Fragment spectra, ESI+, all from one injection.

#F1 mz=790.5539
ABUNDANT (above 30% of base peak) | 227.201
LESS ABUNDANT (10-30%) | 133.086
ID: Peaks explained: 227.201 C14H27O2+, 133.086 C6H13O3+. [M+NH4]+ of C38H76O15; probably CCCCCCCCCCCC(=O)OCCOCCOCCOCCOCCOCCOCCOCCOCCOCCOCCOCCOCCO or a near isomer. Class: Fatty Acyls. RT = 368 s.
Structure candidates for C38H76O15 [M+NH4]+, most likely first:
CCCCCCCCCCCC(=O)OCCOCCOCCOCCOCCOCCOCCOCCOCCOCCOCCOCCOCCO, p=0.72
something else, p=0.28

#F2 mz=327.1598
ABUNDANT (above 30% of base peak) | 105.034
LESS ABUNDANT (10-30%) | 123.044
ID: Likely formula C20H22O4 ([M+H]+, ion C20H23O4+). Class: Benzene and substituted derivatives. RT = 395 s.
Structure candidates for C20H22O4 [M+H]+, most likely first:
6-benzoyloxyhexyl benzoate, O=C(OCCCCCCOC(=O)c1ccccc1)c1ccccc1, p=0.35
something else, p=0.65

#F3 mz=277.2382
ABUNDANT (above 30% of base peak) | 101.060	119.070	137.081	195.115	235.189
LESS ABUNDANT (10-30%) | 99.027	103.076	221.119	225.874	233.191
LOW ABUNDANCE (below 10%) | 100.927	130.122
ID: Likely formula C15H32O4 ([M+H]+, ion C15H33O4+). RT = 370 s.
Structure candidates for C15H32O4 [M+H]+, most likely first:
1-decoxy-3-(2-hydroxyethoxy)propan-2-ol, CCCCCCCCCCOCC(O)COCCO, p=0.06
2-(decoxymethyl)-2-(hydroxymethyl)propane-1,3-diol, CCCCCCCCCCOCC(CO)(CO)CO, p=0.04
something else, p=0.90

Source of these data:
Species: Homo sapiens
Acquired on: LTQ Orbitrap Velos
Sample: treatment: mock infection; material: cells; strain: HEK293T-ACE2
Data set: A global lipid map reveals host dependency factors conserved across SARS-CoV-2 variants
